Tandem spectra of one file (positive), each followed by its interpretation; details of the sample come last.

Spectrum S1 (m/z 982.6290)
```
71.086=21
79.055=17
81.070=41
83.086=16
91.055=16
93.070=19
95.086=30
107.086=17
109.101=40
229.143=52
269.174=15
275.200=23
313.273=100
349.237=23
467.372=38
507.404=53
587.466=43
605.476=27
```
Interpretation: Small ions: 109.101 C8H13+, 107.086 C8H11+, 95.086 C7H11+, 93.070 C7H9+, 91.055 C7H7+, 83.086 C6H11+, 81.070 C6H9+, 79.055 C6H7+. No confident formula. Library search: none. Energy setting: 27.5.

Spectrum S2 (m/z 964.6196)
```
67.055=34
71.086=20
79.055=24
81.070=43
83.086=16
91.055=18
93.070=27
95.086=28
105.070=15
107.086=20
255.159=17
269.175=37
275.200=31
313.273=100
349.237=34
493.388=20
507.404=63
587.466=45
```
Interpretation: Small ions: 107.086 C8H11+, 105.070 C8H9+, 95.086 C7H11+, 93.070 C7H9+, 91.055 C7H7+, 83.086 C6H11+, 81.070 C6H9+. No confident formula. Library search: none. Energy setting: 27.5.

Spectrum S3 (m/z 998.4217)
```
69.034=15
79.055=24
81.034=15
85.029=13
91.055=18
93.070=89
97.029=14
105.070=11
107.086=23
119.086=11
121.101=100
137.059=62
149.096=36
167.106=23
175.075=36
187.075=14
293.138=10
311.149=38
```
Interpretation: Ion formula probably C47H68NO22+. Confidence 0.58. Energy setting: 27.5.
Annotated peaks: 311.149 C16H23O6+; 293.138 C16H21O5+; 187.075 C12H11O2+; 175.075 C11H11O2+; 167.106 C10H15O2+; 149.096 C10H13O+; 137.059 C8H9O2+; 121.101 C9H13+; 119.086 C9H11+; 107.086 C8H11+; 105.070 C8H9+; 97.029 C5H5O2+; 93.070 C7H9+; 91.055 C7H7+; 85.029 C4H5O2+; 81.034 C5H5O+; 79.055 C6H7+; 69.034 C4H5O+

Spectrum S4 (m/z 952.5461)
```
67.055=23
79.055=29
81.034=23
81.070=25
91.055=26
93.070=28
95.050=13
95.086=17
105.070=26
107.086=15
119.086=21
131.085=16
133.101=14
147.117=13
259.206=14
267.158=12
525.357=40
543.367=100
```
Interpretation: Small ions: 147.117 C11H15+, 133.101 C10H13+, 131.085 C10H11+, 119.086 C9H11+, 107.086 C8H11+, 105.070 C8H9+, 95.086 C7H11+, 95.050 C6H7O+, 93.070 C7H9+, 91.055 C7H7+, 81.070 C6H9+, 81.034 C5H5O+, 79.055 C6H7+. No confident formula. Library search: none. Energy setting: 27.5.

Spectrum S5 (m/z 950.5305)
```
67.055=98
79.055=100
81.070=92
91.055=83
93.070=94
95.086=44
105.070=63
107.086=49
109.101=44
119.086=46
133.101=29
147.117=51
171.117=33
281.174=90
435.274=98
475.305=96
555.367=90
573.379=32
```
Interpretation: C46H80NO19+; most likely C46H76O19 as [M+NH4]+. No structure assigned. Confidence 0.78. Energy setting: 27.5.
Annotated peaks: 573.379 C34H53O7+; 475.305 C28H43O6+; 435.274 C25H39O6+; 281.174 C16H25O4+; 171.117 C13H15+; 147.117 C11H15+; 133.101 C10H13+; 119.086 C9H11+; 109.101 C8H13+; 107.086 C8H11+; 105.070 C8H9+; 95.086 C7H11+; 93.070 C7H9+; 91.055 C7H7+; 81.070 C6H9+; 79.055 C6H7+; 67.055 C5H7+

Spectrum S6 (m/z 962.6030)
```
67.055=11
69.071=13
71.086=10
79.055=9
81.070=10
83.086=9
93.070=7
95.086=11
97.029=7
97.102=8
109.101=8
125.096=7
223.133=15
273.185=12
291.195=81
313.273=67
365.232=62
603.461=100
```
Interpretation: Ion formula probably C49H88NO17+. Confidence 0.56. Energy setting: 27.5.
Annotated peaks: 603.461 C37H63O6+; 365.232 C21H33O5+; 313.273 C19H37O3+; 291.195 C18H27O3+; 273.185 C18H25O2+; 223.133 C13H19O3+; 125.096 C8H13O+; 109.101 C8H13+; 97.102 C7H13+; 97.029 C5H5O2+; 95.086 C7H11+; 93.070 C7H9+; 83.086 C6H11+; 81.070 C6H9+; 79.055 C6H7+; 71.086 C5H11+; 69.071 C5H9+; 67.055 C5H7+

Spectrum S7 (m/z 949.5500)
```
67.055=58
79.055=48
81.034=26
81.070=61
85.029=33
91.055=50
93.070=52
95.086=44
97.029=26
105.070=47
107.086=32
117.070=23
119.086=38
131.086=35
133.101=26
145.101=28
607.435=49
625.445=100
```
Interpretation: Precursor loses C12H20O10 to 625.445. Small ions: 145.101 C11H13+, 133.101 C10H13+, 131.086 C10H11+, 119.086 C9H11+, 117.070 C9H9+, 107.086 C8H11+, 105.070 C8H9+, 97.029 C5H5O2+, 95.086 C7H11+, 93.070 C7H9+, 91.055 C7H7+, 85.029 C4H5O2+, 81.070 C6H9+, 81.034 C5H5O+, 79.055 C6H7+. No confident formula. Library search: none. Energy setting: 27.5.

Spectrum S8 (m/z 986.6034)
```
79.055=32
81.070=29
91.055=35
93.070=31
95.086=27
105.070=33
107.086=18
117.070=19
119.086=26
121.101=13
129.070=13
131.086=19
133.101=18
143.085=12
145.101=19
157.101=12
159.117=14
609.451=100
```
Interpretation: Small ions: 159.117 C12H15+, 157.101 C12H13+, 145.101 C11H13+, 143.085 C11H11+, 133.101 C10H13+, 131.086 C10H11+, 129.070 C10H9+, 121.101 C9H13+, 119.086 C9H11+, 117.070 C9H9+, 107.086 C8H11+, 105.070 C8H9+, 95.086 C7H11+, 93.070 C7H9+, 91.055 C7H7+, 81.070 C6H9+, 79.055 C6H7+. No confident formula. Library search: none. Energy setting: 27.5.

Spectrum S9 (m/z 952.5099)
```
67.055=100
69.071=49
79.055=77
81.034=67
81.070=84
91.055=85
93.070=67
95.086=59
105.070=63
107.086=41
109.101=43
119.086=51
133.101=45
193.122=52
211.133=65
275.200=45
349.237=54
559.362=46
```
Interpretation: Small ions: 133.101 C10H13+, 119.086 C9H11+, 109.101 C8H13+, 107.086 C8H11+, 105.070 C8H9+, 95.086 C7H11+, 93.070 C7H9+, 91.055 C7H7+, 81.070 C6H9+, 81.034 C5H5O+. No confident formula. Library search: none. Energy setting: 27.5.

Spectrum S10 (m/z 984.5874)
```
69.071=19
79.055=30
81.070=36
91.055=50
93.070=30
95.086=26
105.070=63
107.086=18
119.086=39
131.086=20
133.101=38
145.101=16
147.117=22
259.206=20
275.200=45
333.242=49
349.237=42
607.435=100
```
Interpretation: Small ions: 147.117 C11H15+, 145.101 C11H13+, 133.101 C10H13+, 131.086 C10H11+, 119.086 C9H11+, 107.086 C8H11+, 105.070 C8H9+, 95.086 C7H11+, 93.070 C7H9+, 91.055 C7H7+, 81.070 C6H9+, 79.055 C6H7+. No confident formula. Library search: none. Energy setting: 27.5.

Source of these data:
Species named by the depositors: Catalpa ovata
Instrument: Q Exactive
Project: Reference metabolome of Catalpa ovata, several tissues, redundant spectra removed
